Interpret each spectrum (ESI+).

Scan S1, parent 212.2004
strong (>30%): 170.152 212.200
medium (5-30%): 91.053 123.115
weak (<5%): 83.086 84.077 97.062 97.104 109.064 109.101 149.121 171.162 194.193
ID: C13H26NO+; most likely C13H25NO as [M+H]+. No structure assigned. tR 263 s.
Structure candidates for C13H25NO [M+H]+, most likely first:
- 0.22 N-Ethyl-4-menthane-3-carboxamide, CCNC(=O)C1CC(C)CCC1C(C)C
- 0.78 none of these
Fragment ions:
- 212.200 C13H26NO+ (precursor)
- 170.152 C10H20NO+
- 109.101 C8H13+
- 109.064 C7H9O+
- 91.053 C7H7+
- 83.086 C6H11+

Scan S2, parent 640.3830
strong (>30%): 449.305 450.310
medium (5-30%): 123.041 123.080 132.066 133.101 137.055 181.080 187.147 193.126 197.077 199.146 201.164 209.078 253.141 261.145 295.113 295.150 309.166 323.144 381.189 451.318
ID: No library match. Formula: undetermined. Low-mass fragments fit 133.101 C10H13+. tR 281 s.

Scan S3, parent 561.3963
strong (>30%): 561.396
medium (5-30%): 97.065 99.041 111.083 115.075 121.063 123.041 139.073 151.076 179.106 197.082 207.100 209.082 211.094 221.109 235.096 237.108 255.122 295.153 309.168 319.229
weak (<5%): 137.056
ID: Ion formula probably C28H58NaO9+. Another ion of the same compound would help confirm this. tR 333 s.
Fragment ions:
- 561.396 C28H58NaO9+ (precursor)
- 151.076 C9H11O2+
- 139.073 C6H12NaO2+
- 115.075 C6H11O2+
- 99.041 C3H8NaO2+
- 97.065 C6H9O+

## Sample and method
Organism or sample type: Neopyrenochaeta acicola
Instrument: impact HD
Preparation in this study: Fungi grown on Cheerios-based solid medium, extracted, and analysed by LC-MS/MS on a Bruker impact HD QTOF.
Medium: Cheerios-based medium
Material: fungal culture extract
Data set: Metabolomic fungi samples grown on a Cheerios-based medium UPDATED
Keywords: Metabolomic, fungi, Microbes, Cheerios
